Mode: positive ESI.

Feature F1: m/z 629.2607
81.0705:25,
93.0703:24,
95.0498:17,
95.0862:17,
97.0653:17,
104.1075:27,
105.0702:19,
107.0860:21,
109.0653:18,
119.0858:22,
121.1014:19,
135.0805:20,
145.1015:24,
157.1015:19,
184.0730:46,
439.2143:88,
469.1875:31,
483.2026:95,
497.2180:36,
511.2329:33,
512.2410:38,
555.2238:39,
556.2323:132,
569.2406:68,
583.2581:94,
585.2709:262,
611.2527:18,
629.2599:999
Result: Mass differences fit CH2O2 to 583.2581, C2H4O2 to 569.2406. Ion C34H37N4O8+, likely [M+H]+ of C34H36N4O8; structure open. (p = 0.82). RT = 568 s

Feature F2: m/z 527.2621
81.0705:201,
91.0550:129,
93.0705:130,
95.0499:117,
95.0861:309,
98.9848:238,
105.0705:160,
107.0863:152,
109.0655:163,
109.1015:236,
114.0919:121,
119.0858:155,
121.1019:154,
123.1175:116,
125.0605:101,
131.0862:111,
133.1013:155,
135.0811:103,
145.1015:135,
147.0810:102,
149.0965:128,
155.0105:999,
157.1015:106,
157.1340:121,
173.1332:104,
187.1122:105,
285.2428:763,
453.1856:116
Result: Likely the lipid LPI 14:0 (C23H45O12P, [M+H-H2O]+). (p = 0.75). RT = 569 s

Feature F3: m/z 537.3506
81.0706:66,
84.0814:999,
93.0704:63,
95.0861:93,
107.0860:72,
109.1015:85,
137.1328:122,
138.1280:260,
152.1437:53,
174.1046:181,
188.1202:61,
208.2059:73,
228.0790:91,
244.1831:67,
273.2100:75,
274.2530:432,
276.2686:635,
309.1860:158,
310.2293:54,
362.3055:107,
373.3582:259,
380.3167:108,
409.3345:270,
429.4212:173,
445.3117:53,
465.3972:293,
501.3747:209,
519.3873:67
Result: Mass differences fit HCl to 501.3747. Small ions: 138.1280 C9H16N+, 137.1328 C10H17+, 84.0814 C5H10N+. RT = 569 s

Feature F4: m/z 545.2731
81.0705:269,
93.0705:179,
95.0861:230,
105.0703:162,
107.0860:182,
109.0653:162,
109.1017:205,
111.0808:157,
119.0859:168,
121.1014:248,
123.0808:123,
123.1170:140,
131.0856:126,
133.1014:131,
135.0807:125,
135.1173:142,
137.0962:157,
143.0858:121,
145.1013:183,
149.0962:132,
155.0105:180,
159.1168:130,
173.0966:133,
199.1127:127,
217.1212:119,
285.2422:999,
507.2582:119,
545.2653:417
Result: Ion formula probably C23H46O12P+. This ion alone may not settle the call. (p = 0.73). RT = 570 s

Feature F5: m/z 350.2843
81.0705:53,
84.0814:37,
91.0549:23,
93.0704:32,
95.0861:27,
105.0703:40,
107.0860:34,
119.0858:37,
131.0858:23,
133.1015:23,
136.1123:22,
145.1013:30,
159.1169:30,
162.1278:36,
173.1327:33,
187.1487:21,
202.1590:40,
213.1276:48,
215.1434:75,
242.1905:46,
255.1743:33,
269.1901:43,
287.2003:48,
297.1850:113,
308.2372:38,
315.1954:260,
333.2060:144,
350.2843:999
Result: Small ions: 119.0858 C9H11+, 105.0703 C8H9+, 81.0705 C6H9+. RT = 570 s

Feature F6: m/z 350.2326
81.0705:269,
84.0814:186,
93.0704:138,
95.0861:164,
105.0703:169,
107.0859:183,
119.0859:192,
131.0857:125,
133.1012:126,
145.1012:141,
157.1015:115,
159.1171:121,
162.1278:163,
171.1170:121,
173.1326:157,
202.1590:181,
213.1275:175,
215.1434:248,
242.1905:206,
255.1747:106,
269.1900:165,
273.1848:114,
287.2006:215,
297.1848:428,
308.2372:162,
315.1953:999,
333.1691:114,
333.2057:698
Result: Ion formula C20H32NO4+; adduct and structure open. (p = 1.00). RT = 571 s

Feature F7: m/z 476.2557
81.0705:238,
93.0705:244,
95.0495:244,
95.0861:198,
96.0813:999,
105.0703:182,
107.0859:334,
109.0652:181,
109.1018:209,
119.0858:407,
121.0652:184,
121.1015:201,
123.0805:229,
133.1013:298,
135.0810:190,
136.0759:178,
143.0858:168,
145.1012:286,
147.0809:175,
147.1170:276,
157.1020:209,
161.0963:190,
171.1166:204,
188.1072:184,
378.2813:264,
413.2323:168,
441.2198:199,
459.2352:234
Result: Mass differences fit H2O + NH3 to 441.2198. Small ions: 119.0858 C9H11+, 107.0859 C8H11+, 96.0813 C6H10N+. Ranked ion formulas (unconfirmed): C26H39NO5P+ (91% of fragment height). RT = 571 s

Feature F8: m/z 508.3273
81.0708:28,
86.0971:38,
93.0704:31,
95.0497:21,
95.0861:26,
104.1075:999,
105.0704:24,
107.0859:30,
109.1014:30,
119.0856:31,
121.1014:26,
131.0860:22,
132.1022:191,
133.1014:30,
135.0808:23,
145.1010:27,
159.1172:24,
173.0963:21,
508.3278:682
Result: Tentatively CCC=CCC=CCC=CCC=CCC=CCC(=O)OCC(O)COC(OCC[N+](C)(C)C)C(=O)[O-] or a related isomer (C28H45NO7, [M+H]+). (p = 0.67). RT = 573 s.
Structure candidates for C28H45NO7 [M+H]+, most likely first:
  CCC=CCC=CCC=CCC=CCC=CCC(=O)OCC(O)COC(OCC[N+](C)(C)C)C(=O)[O-], p=0.67
  other, p=0.33

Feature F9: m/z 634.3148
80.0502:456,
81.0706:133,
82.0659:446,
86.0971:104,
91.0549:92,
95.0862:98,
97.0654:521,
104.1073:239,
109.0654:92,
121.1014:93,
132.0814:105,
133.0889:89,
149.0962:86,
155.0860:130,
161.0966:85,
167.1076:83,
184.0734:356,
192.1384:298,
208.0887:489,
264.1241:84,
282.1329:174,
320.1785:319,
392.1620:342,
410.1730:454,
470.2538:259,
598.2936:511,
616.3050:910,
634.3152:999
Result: Mass differences fit H2O to 616.3050. Small ions: 97.0654 C6H9O+, 82.0659 C5H8N+, 80.0502 C5H6N+. Ranked ion formulas (unconfirmed): C38H45NNaO6+ (100% of fragment height). RT = 573 s

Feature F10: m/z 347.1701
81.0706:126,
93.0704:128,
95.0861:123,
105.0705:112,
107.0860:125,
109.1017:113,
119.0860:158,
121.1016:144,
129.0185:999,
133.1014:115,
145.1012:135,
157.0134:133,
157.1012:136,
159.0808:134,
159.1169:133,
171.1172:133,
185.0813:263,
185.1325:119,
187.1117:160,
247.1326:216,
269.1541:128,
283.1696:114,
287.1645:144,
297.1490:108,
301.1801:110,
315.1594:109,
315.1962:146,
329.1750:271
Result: Ion formula probably C16H27O8+. (p = 0.56). RT = 574 s

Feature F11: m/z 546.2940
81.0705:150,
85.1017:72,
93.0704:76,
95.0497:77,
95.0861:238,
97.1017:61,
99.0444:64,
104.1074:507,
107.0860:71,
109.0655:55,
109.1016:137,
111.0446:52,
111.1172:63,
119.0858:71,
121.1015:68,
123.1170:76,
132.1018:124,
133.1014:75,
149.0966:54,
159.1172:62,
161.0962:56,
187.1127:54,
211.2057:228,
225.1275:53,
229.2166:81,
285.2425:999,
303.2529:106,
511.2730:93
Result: Ion formula C23H48NO11S+; adduct and structure open. Likely class: Glycerolipids. A better scan would help confirm this. (p = 0.96). RT = 577 s

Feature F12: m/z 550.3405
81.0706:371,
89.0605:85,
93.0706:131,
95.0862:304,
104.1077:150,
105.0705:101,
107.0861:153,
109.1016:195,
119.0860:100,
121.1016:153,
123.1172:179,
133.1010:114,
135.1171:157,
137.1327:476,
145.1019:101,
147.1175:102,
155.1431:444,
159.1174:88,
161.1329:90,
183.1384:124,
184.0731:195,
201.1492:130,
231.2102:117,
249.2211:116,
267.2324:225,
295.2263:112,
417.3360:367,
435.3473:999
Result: Ion C27H52NO8S+, likely [M+NH4]+ of C27H48O8S; structure open. (p = 0.87). RT = 578 s

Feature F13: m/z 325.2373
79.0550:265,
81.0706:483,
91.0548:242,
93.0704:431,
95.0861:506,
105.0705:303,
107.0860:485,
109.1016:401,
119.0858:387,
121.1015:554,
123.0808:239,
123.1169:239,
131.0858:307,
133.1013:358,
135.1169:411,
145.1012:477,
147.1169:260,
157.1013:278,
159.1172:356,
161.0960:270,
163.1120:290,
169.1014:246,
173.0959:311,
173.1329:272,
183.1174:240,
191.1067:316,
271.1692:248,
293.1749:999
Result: Ion C19H33O4+, likely [M+H]+ of C19H32O4; structure open. (p = 0.81). RT = 579 s

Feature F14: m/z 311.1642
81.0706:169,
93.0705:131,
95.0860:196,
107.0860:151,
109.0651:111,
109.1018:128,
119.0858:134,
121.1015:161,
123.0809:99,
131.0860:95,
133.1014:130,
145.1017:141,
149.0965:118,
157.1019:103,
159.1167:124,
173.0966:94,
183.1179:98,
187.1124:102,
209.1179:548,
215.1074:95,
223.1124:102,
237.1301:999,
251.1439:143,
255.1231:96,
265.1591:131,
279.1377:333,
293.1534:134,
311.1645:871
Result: Mass differences fit H2O to 293.1534, CH2O2 to 265.1591, C2H4O2 to 251.1439. Ion formula C20H23O3+; adduct and structure open. (p = 0.99). RT = 580 s

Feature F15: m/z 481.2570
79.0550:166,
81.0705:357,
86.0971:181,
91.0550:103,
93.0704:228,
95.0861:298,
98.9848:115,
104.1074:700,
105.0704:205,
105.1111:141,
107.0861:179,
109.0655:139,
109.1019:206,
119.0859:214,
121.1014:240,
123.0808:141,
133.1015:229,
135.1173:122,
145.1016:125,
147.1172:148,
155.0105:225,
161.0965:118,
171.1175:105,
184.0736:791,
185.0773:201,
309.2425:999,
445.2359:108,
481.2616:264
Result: Small ions: 104.1074 C5H14NO+, 95.0861 C7H11+, 81.0705 C6H9+. RT = 580 s

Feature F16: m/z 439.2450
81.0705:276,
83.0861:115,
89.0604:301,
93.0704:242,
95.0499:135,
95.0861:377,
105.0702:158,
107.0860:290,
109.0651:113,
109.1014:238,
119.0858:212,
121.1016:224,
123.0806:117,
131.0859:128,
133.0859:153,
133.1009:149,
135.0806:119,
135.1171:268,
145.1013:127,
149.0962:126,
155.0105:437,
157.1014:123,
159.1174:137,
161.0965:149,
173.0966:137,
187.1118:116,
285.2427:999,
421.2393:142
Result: A weak lead: LPG 14:0, C20H41O9P, [M+H-H2O]+. (p = 0.69). RT = 582 s

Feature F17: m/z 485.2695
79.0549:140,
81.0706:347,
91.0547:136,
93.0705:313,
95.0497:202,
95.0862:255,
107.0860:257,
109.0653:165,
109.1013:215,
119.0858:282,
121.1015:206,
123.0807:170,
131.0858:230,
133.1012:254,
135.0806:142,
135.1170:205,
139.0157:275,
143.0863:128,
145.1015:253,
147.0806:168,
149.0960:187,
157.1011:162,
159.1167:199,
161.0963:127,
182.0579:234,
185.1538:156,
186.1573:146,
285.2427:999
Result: Small ions: 119.0858 C9H11+, 93.0705 C7H9+, 81.0706 C6H9+. RT = 582 s

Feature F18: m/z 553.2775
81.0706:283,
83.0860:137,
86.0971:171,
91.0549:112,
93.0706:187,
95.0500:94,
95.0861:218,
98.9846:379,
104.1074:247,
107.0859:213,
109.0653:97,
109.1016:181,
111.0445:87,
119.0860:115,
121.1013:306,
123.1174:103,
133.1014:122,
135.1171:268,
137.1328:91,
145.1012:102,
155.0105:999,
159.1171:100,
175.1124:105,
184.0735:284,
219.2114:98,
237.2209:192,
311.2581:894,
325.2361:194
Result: Small ions: 135.1171 C10H15+, 121.1013 C9H13+, 81.0706 C6H9+. RT = 583 s

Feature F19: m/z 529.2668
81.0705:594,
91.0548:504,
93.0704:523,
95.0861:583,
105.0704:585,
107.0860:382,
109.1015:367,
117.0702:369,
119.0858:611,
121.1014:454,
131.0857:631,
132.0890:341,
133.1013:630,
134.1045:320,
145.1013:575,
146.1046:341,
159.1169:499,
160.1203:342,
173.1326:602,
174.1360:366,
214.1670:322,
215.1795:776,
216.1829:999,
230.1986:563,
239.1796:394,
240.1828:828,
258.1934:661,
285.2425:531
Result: Ion formula probably C23H45O11S+. This ion alone may not settle the call. (p = 0.86). RT = 583 s

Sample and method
MS platform: Q Exactive
Preparation in this study: Seawater dissolved organic matter extracted on PPL solid-phase cartridges; non-targeted LC-MS/MS on a Q Exactive.
Study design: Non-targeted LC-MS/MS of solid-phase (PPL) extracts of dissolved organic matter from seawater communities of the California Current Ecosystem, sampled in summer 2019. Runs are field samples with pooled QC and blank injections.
This injection: run type: pooled QC
Project: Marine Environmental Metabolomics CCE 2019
